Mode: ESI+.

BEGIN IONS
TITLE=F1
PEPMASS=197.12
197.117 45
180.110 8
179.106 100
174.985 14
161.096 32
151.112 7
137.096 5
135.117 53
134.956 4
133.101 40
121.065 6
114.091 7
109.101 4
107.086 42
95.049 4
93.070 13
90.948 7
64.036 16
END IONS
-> No formula scored well. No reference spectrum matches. RT 141 s.

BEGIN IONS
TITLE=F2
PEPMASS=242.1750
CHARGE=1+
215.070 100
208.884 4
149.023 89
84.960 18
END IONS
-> Reads as inorganic or metal-containing ion. A better scan would help confirm this. RT 135 s.

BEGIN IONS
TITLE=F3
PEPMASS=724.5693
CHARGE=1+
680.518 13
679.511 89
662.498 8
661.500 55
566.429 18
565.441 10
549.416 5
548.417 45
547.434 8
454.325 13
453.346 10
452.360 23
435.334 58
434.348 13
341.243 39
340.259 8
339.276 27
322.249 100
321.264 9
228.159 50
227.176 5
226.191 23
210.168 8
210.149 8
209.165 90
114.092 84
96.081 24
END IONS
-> Small ions: 114.092 C6H12NO+, 96.081 C6H10N+. No formula scored well. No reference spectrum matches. RT 137 s.

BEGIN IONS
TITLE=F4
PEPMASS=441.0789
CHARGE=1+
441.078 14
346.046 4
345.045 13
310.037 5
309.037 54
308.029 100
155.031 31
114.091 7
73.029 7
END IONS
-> Small ions: 114.091 C6H12NO+, 73.029 C3H5O2+. No formula scored well. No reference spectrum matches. RT 135 s.

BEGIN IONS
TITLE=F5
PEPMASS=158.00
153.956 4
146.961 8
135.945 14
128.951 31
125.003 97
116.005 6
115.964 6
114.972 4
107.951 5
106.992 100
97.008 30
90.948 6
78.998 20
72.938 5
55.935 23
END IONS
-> Reads as inorganic or metal-containing ion. RT 139 s.

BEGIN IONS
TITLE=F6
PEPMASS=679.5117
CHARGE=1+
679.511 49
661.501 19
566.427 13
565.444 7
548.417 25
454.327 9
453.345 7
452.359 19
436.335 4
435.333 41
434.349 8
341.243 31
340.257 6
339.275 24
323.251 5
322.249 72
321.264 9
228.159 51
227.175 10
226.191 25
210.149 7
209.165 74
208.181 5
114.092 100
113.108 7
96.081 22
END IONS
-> Small ions: 114.092 C6H12NO+, 113.108 C6H13N2+, 96.081 C6H10N+. No formula scored well. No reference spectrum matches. RT 136 s.

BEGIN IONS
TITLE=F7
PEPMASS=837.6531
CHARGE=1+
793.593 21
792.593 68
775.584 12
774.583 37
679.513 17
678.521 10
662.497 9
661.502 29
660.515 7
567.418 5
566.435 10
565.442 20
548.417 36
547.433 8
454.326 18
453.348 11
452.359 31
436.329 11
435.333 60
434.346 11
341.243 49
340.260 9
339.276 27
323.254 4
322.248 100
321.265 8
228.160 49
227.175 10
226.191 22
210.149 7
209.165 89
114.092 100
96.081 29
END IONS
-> Small ions: 114.092 C6H12NO+, 96.081 C6H10N+. No formula scored well. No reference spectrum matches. RT 144 s.

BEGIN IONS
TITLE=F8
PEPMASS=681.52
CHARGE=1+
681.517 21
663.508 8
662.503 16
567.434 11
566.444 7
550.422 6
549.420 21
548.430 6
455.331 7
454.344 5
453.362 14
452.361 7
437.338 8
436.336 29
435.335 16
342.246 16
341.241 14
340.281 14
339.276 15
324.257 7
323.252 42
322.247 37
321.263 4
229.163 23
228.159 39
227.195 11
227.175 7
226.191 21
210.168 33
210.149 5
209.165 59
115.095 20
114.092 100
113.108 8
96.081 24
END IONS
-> Small ions: 114.092 C6H12NO+, 113.108 C6H13N2+, 96.081 C6H10N+. No formula scored well. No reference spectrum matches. RT 137 s.

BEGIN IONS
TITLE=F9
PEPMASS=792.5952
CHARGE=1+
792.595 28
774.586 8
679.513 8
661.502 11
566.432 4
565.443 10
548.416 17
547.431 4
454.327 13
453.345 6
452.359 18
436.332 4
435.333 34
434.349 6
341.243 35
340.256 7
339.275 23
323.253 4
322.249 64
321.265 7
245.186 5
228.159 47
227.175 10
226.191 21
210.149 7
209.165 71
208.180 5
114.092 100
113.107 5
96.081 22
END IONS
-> Small ions: 114.092 C6H12NO+, 96.081 C6H10N+. No formula scored well. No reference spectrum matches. RT 143 s.

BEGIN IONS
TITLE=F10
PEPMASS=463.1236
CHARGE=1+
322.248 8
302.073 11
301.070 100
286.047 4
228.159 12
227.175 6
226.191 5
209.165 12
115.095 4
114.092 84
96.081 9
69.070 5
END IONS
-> Small ions: 114.092 C6H12NO+, 96.081 C6H10N+, 69.070 C5H9+. No formula scored well. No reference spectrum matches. RT 140 s.

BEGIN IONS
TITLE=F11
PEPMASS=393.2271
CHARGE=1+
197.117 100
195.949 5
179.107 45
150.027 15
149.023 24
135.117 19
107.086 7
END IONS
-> The ion at 197.117 would be the monomer if this is a proton-bound dimer. Small ions: 135.117 C10H15+, 107.086 C8H11+. No formula scored well. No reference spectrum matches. RT 135 s.

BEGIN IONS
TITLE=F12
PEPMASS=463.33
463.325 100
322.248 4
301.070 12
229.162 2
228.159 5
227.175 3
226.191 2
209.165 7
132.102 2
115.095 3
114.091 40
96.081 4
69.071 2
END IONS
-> Small ions: 114.091 C6H12NO+, 96.081 C6H10N+, 69.071 C5H9+. No formula scored well. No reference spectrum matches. RT 142 s.

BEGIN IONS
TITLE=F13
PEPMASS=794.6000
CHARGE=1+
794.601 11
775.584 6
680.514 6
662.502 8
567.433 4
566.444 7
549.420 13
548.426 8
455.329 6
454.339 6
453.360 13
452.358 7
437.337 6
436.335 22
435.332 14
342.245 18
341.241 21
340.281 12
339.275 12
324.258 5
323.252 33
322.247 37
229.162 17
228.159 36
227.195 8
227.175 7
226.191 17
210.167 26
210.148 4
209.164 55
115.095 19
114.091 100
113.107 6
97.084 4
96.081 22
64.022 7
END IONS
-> Small ions: 114.091 C6H12NO+, 113.107 C6H13N2+, 96.081 C6H10N+. No formula scored well. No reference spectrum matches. RT 144 s.

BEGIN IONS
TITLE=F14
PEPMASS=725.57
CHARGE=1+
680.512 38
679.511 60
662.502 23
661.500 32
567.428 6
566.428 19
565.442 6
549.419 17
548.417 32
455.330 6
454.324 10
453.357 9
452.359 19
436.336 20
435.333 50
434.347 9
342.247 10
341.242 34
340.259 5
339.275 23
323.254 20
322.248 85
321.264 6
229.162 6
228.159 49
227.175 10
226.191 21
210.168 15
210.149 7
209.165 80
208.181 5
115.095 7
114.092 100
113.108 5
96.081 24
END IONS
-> Small ions: 114.092 C6H12NO+, 96.081 C6H10N+. No formula scored well. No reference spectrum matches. RT 137 s.

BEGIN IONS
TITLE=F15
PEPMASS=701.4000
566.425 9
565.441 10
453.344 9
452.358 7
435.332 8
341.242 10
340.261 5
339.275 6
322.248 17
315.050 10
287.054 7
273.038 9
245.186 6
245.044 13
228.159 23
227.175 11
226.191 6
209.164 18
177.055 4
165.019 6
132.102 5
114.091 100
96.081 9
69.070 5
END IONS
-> Small ions: 114.091 C6H12NO+, 96.081 C6H10N+, 69.070 C5H9+. No formula scored well. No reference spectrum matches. RT 141 s.

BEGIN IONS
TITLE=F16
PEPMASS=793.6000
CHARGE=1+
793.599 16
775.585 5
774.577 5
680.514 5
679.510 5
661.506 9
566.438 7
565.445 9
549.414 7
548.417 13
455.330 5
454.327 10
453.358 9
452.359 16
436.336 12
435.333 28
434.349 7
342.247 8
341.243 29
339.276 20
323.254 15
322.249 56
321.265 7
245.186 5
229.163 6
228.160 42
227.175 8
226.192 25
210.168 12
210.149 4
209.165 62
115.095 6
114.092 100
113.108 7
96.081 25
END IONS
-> Small ions: 114.092 C6H12NO+, 113.108 C6H13N2+, 96.081 C6H10N+. No formula scored well. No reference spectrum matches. RT 144 s.

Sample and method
Species: Euphorbiaceae
MS platform: Q-Exactive Plus
Preparation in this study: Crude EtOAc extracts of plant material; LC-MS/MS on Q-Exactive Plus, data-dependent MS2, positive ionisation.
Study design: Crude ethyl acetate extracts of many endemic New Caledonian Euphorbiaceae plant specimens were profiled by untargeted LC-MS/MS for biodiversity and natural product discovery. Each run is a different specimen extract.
Setting: New Caledonia
Method: Q-Exactive Plus, ddMS2, positive mode
Extract: ethyl acetate
Material: plant crude extract
Dataset: New Caledonian Euphorbiaceae part2
